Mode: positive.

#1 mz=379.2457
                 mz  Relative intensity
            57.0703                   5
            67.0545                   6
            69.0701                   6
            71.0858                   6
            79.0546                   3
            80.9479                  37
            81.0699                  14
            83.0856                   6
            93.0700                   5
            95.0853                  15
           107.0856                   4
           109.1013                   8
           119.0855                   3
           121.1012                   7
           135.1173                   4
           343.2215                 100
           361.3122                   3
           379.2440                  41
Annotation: Best ion formula, uncertain: C20H36NaO5+. Another ion of the same compound would help confirm this. Retention 7.1 min.

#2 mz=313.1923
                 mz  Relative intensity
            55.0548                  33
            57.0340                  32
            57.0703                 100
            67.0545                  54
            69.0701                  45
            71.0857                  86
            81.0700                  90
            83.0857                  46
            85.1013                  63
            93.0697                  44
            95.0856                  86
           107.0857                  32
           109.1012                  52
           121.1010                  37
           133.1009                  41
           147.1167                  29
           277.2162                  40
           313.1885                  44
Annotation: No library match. Ranked ion formulas (unconfirmed): C17H30O3P+ 0.11. Neutral losses: HCl to 277.2162. Small ions: 109.1012 C8H13+, 107.0857 C8H11+, 95.0856 C7H11+, 93.0697 C7H9+, 85.1013 C6H13+, 83.0857 C6H11+, 81.0700 C6H9+, 71.0857 C5H11+, 69.0701 C5H9+, 67.0545 C5H7+, 57.0703 C4H9+, 57.0340 C3H5O+. Retention 7.1 min.

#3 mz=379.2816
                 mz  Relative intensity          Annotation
            57.0703                   8             C4H9+
            67.0546                  12             C5H7+
            69.0701                  10             C5H9+
            71.0858                   6            C5H11+
            80.9479                   6
            81.0701                  21             C6H9+
            83.0857                   7            C6H11+
            93.0699                   9             C7H9+
            95.0854                  32            C7H11+
           107.0853                  12            C8H11+
           109.1011                  19            C8H13+
           119.0856                   6            C9H11+
           121.1009                   8
           123.1170                   6
           135.1166                  11
           147.1161                   6
           343.2216                  16
           379.2822                 100         precursor
Annotation: Best ion formula, uncertain: C21H40NaO4+. Another ion of the same compound would help confirm this. Retention 7.1 min.

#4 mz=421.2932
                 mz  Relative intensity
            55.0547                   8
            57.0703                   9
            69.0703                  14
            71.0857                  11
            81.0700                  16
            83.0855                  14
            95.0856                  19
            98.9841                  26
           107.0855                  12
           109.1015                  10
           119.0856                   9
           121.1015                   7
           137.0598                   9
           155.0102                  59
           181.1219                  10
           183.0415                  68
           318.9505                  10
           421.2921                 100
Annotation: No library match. No confident formula. Small ions: 137.0598 C8H9O2+, 119.0856 C9H11+, 109.1015 C8H13+, 107.0855 C8H11+, 95.0856 C7H11+, 83.0855 C6H11+, 81.0700 C6H9+, 71.0857 C5H11+, 69.0703 C5H9+, 57.0703 C4H9+, 55.0547 C4H7+. Retention 7.2 min.

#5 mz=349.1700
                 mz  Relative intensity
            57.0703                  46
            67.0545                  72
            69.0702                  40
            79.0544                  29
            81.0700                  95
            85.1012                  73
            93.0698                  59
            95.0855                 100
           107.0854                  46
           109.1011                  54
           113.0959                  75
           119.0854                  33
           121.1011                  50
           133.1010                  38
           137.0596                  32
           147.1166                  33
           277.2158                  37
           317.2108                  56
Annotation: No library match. No confident formula. Small ions: 137.0596 C8H9O2+, 119.0854 C9H11+, 113.0959 C7H13O+, 109.1011 C8H13+, 107.0854 C8H11+, 95.0855 C7H11+, 93.0698 C7H9+, 85.1012 C6H13+, 81.0700 C6H9+, 79.0544 C6H7+, 69.0702 C5H9+, 67.0545 C5H7+, 57.0703 C4H9+. Retention 7.2 min.

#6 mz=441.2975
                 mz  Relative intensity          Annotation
            55.0547                   4             C4H7+
            57.0703                   6             C4H9+
            69.0701                  27             C5H9+
            81.0700                   9             C6H9+
            83.0856                  15            C6H11+
            93.0699                   9             C7H9+
            95.0854                  10            C7H11+
           107.0854                   6            C8H11+
           109.1012                   5            C8H13+
           119.0855                   4            C9H11+
           121.0647                   9            C8H9O+
           121.1013                   5
           161.1325                   5           C12H17+
           227.1428                   8          C16H19O+
           315.1589                   7
           405.2777                   5
           423.2882                  15
           441.2995                 100         precursor
Annotation: Best ion formula, uncertain: C26H42NaO4+. The call may need more than this one scan. Retention 7.2 min.
Chance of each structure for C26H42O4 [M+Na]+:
Diisononyl phthalate, CC(C)CCCCCCOC(=O)c1ccccc1C(=O)OCCCCCCC(C)C, p=0.40
none of these, p=0.60

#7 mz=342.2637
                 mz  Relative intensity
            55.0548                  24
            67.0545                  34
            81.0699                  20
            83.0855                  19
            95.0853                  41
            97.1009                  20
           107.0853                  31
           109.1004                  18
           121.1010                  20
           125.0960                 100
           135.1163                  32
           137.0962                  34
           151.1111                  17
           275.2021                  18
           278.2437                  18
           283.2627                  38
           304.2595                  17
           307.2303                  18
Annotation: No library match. Ranked ion formulas (unconfirmed): C19H36NO4+ 0.71. Under C19H36NO4+: main product ions: 283.2627 C18H35O2+, 151.1111 C10H15O+, 137.0962 C9H13O+, 125.0960 C8H13O+, 109.1004 C8H13+, 107.0853 C8H11+, 97.1009 C7H13+, 95.0853 C7H11+, 83.0855 C6H11+, 81.0699 C6H9+, 67.0545 C5H7+, 55.0548 C4H7+. Retention 7.2 min.

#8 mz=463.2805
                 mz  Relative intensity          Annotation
            57.0703                  11             C4H9+
            67.0545                   8             C5H7+
            69.0701                  17             C5H9+
            71.0857                  13            C5H11+
            81.0698                  24             C6H9+
            83.0853                   8            C6H11+
            85.1013                   7            C6H13+
            93.0700                   6             C7H9+
            95.0855                  19            C7H11+
           109.1009                  17            C8H13+
           121.1009                   6
           123.1165                   8
           133.1010                   7
           140.9944                  30
           197.0209                  51        C10H6NaO3+
           371.2191                  45 C21H32NaO4+ (C7H8 lost)
           409.1945                   8
           463.2811                 100         precursor
Annotation: Best ion formula, uncertain: C28H40NaO4+. Another ion of the same compound would help confirm this. Retention 7.2 min.

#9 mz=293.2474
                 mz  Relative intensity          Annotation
            67.0545                  60             C5H7+
            69.0701                   9             C5H9+
            79.0543                   8             C6H7+
            81.0700                 100             C6H9+
            93.0698                  14             C7H9+
            95.0854                  92            C7H11+
           107.0854                  13            C8H11+
           109.1011                  40            C8H13+
           121.1010                  14
           123.1166                  21
           131.0854                   9           C10H11+
           135.1166                  10
           137.1323                  18           C10H17+
           149.1323                   9
           151.1479                  10           C11H19+
           173.1323                  10
           261.2214                   9 C18H29O+ (CH4O lost)
           293.2468                  34         precursor
Annotation: A weak lead: FA 18:3 methyl ester, C19H32O2, [M+H]+. Retention 7.3 min.

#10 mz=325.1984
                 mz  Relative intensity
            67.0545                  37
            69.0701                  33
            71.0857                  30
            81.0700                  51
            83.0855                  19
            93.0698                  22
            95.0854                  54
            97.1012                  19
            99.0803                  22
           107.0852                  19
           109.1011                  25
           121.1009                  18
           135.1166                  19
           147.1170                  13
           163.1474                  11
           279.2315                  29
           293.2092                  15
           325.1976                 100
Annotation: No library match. No confident formula. Small ions: 109.1011 C8H13+, 107.0852 C8H11+, 99.0803 C6H11O+, 97.1012 C7H13+, 95.0854 C7H11+, 93.0698 C7H9+, 83.0855 C6H11+, 81.0700 C6H9+, 71.0857 C5H11+, 69.0701 C5H9+, 67.0545 C5H7+. Retention 7.3 min.

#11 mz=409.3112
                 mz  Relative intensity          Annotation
            57.0703                  17             C4H9+
            69.0701                  87             C5H9+
            81.0699                  20             C6H9+
            83.0856                  31            C6H11+
            93.0698                  12             C7H9+
            95.0854                  25            C7H11+
           107.0854                  17            C8H11+
           109.1011                  17            C8H13+
           121.1012                  14
           145.1011                  16
           173.0958                  26          C12H13O+
           175.1115                  15          C12H15O+
           187.1115                  30          C13H15O+
           191.1065                  26         C12H15O2+
           267.1740                  28          C19H23O+
           381.3146                  22 C27H41O+ (CO lost)
           391.2989                  24 C28H39O+ (H2O lost)
           409.3089                 100         precursor
Annotation: Composition C28H41O2+; not identified further. This scan alone may not settle the call. Retention 7.3 min.

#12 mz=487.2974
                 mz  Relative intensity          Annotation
            57.0703                  38             C4H9+
            69.0702                   2
            81.0702                   1
            95.0854                   1
           148.9968                   2
           176.9920                   2
           263.0465                  38        C13H12O4P+
           309.0050                   1
           319.1088                  50        C17H20O4P+
           375.1715                 100        C21H28O4P+
           431.2344                  15 C25H36O4P+ (C4H8 lost)
Annotation: Tentatively CC(C)(C)c1cc2c(c(C(C)(C)C)c1)OP(=O)(O)Oc1c(cc(C(C)(C)C)cc1C(C)(C)C)C2 (C29H43O4P, [M+H]+). Class: Organic phosphoric acids and derivatives. Retention 7.3 min.
Chance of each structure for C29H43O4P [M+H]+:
CC(C)(C)c1cc2c(c(C(C)(C)C)c1)OP(=O)(O)Oc1c(cc(C(C)(C)C)cc1C(C)(C)C)C2, p=0.53
CC(C)(C)c1ccc2c(C(C)(C)C)c1Cc1c(C(C)(C)C)ccc(c1C(C)(C)C)OP(=O)(O)O2, p=0.04
COP1(=O)Oc2c(cc(C(C)(C)C)cc2C(C)(C)C)-c2cc(C(C)(C)C)cc(C(C)(C)C)c2O1, p=0.04
CC(C)(C)c1cc2c(c(C(C)(C)C)c1)Cc1c(cc(C(C)(C)C)cc1C(C)(C)C)OP(=O)(O)O2, p=0.04
none of these, p=0.35

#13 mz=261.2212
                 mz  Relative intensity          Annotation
            67.0545                  20             C5H7+
            79.0543                  21             C6H7+
            81.0699                  26             C6H9+
            93.0698                  38             C7H9+
            95.0854                  21            C7H11+
           107.0854                  29            C8H11+
           121.1010                  32
           131.0853                  19           C10H11+
           135.1165                  26
           145.1009                  18
           147.1166                  17
           149.1323                  19
           161.1323                  16           C12H17+
           163.1480                  15 C12H19+ (C6H10O lost)
           173.1324                  18 C13H17+ (C5H12O lost)
           187.1478                  13 C14H19+ (C4H10O lost)
           243.2104                  65 C18H27+ (H2O lost)
           261.2209                 100         precursor
Annotation: A weak lead: FA 18:3, C18H30O2, [M+H-H2O]+. Retention 7.3 min.

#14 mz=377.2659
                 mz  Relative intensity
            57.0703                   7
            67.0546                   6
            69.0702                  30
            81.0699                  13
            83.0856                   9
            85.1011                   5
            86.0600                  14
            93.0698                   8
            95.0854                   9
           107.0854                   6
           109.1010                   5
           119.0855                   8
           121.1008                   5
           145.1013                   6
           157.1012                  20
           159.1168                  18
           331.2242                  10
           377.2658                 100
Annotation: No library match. No confident formula. Neutral losses: C2H6O to 331.2242. Small ions: 159.1168 C12H15+, 157.1012 C12H13+, 119.0855 C9H11+, 109.1010 C8H13+, 107.0854 C8H11+, 95.0854 C7H11+, 93.0698 C7H9+, 86.0600 C4H8NO+, 85.1011 C6H13+, 83.0856 C6H11+, 81.0699 C6H9+, 69.0702 C5H9+, 67.0546 C5H7+, 57.0703 C4H9+. Retention 7.3 min.

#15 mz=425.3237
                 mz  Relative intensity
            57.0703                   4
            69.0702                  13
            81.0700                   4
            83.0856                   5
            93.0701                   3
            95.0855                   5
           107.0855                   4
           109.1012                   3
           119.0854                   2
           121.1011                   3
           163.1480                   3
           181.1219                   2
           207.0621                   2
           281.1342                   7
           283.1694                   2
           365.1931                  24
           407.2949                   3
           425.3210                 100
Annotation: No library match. No confident formula. Small ions: 163.1480 C12H19+, 119.0854 C9H11+, 109.1012 C8H13+, 107.0855 C8H11+, 95.0855 C7H11+, 93.0701 C7H9+, 83.0856 C6H11+, 81.0700 C6H9+, 69.0702 C5H9+, 57.0703 C4H9+. Retention 7.3 min.

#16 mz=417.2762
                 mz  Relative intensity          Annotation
            55.0547                  19             C4H7+
            57.0339                  30            C3H5O+
            67.0545                  72             C5H7+
            69.0701                  50             C5H9+
            79.0543                  22             C6H7+
            81.0699                 100             C6H9+
            83.0855                  23            C6H11+
            85.0649                  18            C5H9O+
            93.0698                  42             C7H9+
            95.0854                  98            C7H11+
           107.0854                  31            C8H11+
           109.1010                  52            C8H13+
           121.1010                  31
           123.1166                  22
           135.1166                  29
           149.1324                  16
           335.2573                  19
           417.2761                  56         precursor
Annotation: Best ion formula, uncertain: C27H38NaO2+. Another ion of the same compound would help confirm this. Retention 7.4 min.

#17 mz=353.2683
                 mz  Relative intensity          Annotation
            67.0545                  58             C5H7+
            79.0543                  25             C6H7+
            81.0700                  94             C6H9+
            93.0699                  53             C7H9+
            95.0855                  93            C7H11+
           107.0854                  43            C8H11+
           109.1011                  41            C8H13+
           121.1011                  46
           123.1167                  25
           131.0854                  24           C10H11+
           135.1165                  43
           145.1011                  23
           149.1324                  40
           163.1480                  33           C12H19+
           173.1324                  32           C13H17+
           243.2104                  43           C18H27+
           261.2211                 100 C18H29O+ (C3H8O3 lost)
           353.2679                  26         precursor
Annotation: A weak lead: MG 18:3, C21H36O4, [M+H]+. Retention 7.4 min.

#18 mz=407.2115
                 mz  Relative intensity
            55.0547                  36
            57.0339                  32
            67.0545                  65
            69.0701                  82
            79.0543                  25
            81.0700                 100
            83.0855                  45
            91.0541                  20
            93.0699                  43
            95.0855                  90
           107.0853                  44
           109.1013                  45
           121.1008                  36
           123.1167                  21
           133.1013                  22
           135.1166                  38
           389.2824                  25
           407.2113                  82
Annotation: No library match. No confident formula. Small ions: 109.1013 C8H13+, 107.0853 C8H11+, 95.0855 C7H11+, 93.0699 C7H9+, 91.0541 C7H7+, 83.0855 C6H11+, 81.0700 C6H9+, 79.0543 C6H7+, 69.0701 C5H9+, 67.0545 C5H7+, 57.0339 C3H5O+, 55.0547 C4H7+. Commonly read as 91.0541 (benzyl or tropylium), though other structures fit. Retention 7.4 min.

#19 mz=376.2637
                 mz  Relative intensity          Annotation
            69.0702                   3
            84.0443                   1
            86.0601                 100           C4H8NO+
            91.0543                   1
            98.0599                   3
           112.0755                   2
           117.0699                   6             C9H9+
           119.0854                  41            C9H11+
           131.0855                   4           C10H11+
           133.1009                   2
           145.1010                  77
           157.1008                   2
           159.1167                  30           C12H15+
           171.1163                   2
           185.1320                   5           C14H17+
           230.1540                   7         C15H20NO+
           270.1844                   2
           376.2610                  19         precursor
Annotation: Best ion formula, uncertain: C26H34NO+. Retention 7.4 min.

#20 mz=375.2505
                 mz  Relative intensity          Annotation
            57.0702                  13             C4H9+
            69.0701                  93             C5H9+
            81.0699                  15             C6H9+
            83.0856                  25            C6H11+
            95.0854                  19            C7H11+
           107.0854                  13            C8H11+
           109.1009                  11            C8H13+
           121.1011                  13
           157.1009                  19           C12H13+
           195.1163                  16           C15H15+
           209.1318                  17
           223.1474                  11
           235.1478                  17
           249.1636                  48
           250.1716                  24
           251.1796                  25           C19H23+
           357.2395                  23 C21H34NaO3+ (H2O lost)
           375.2504                 100         precursor
Annotation: Likely formula C21H36O4 ([M+Na]+, ion C21H36NaO4+). This scan alone may not settle the call. Retention 7.4 min.

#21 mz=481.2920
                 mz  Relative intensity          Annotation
            58.9849                   2
            63.0250                   2
            67.0544                   2             C5H7+
            69.0701                   3             C5H9+
            81.0702                   3             C6H9+
            83.0855                   3            C6H11+
            95.0857                   5            C7H11+
           294.3231                   2
           355.2242                  24       C21H32NaO3+
           403.9016                   2
           463.2785                   3
           481.2934                 100         precursor
Annotation: Likely formula C28H42O5 ([M+Na]+, ion C28H42NaO5+). Retention 7.4 min.

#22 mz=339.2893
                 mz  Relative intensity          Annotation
            67.0545                  14             C5H7+
            69.0702                  17             C5H9+
            71.0857                  20            C5H11+
            81.0700                  34             C6H9+
            83.0857                  15            C6H11+
            93.0700                   8             C7H9+
            95.0854                  28            C7H11+
            97.1012                   8            C7H13+
            99.0803                  18           C6H11O+
           107.0855                   9            C8H11+
           109.1011                  15            C8H13+
           121.1011                  10
           123.1166                   9
           147.1167                  15
           279.2317                  11 C18H31O2+ (C3H8O lost)
           285.0391                 100
           303.0495                  38
           339.2878                  17         precursor
Annotation: Composition C21H39O3+; not identified further. Retention 7.4 min.

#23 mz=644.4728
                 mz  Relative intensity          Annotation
            58.0657                  12            C3H8N+
            59.0734                   2
            60.0812                   3
            81.0698                   4
            93.0703                   3
            95.0853                   3
            97.1014                   3
           125.0961                   3
           144.1017                  26         C7H14NO2+
           162.1119                   6         C7H16NO3+
           236.1490                 100        C10H22NO5+
           388.2339                  22        C19H34NO7+
           403.1795                   2
           406.2433                  19        C19H36NO8+
           456.3674                  18        C26H50NO5+
           474.3777                  32        C26H52NO6+
           561.9926                   3
           644.4704                  32         precursor
Annotation: Best ion formula, uncertain: C35H66NO9+. Retention 7.5 min.

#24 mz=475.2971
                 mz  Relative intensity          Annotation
            57.0703                  22             C4H9+
            69.0700                   1
            81.0699                   1
            83.0855                   1
            95.0852                   2
           147.1167                   2
           251.0466                  85        C12H12O4P+
           307.1090                  74        C16H20O4P+
           363.1717                 100        C20H28O4P+
           385.2367                   2
           419.2350                  11 C24H36O4P+ (C4H8 lost)
           475.3000                   1         precursor
Annotation: Tentatively bis(2,4-ditert-butylphenyl) hydrogen phosphate, CC(C)(C)c1ccc(OP(=O)(O)Oc2ccc(C(C)(C)C)cc2C(C)(C)C)c(C(C)(C)C)c1 (C28H43O4P, [M+H]+). Class: Organic phosphoric acids and derivatives. Retention 7.5 min.
Chance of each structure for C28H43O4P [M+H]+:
bis(2,4-ditert-butylphenyl) hydrogen phosphate, CC(C)(C)c1ccc(OP(=O)(O)Oc2ccc(C(C)(C)C)cc2C(C)(C)C)c(C(C)(C)C)c1, p=0.59
none of these, p=0.41

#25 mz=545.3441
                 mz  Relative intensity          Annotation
            67.0440                   8
            67.0545                  19             C5H7+
            69.0700                  10             C5H9+
            79.0542                  10             C6H7+
            79.9654                   7
            81.0699                  17             C6H9+
            91.9483                   7
            95.0853                   8            C7H11+
           107.0852                   8            C8H11+
           109.1010                  19            C8H13+
           119.0866                  10
           125.9749                   7
           135.0349                   9
           167.8922                   7
           227.2755                   8
           317.2086                  53       C18H30NaO3+
           373.2343                  14       C21H34NaO4+
           545.3448                 100         precursor
Annotation: Best ion formula, uncertain: C30H50NaO7+. Retention 7.6 min.

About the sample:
Source given for the study: environmental samples
Mass spectrometer: Q Exactive
Sample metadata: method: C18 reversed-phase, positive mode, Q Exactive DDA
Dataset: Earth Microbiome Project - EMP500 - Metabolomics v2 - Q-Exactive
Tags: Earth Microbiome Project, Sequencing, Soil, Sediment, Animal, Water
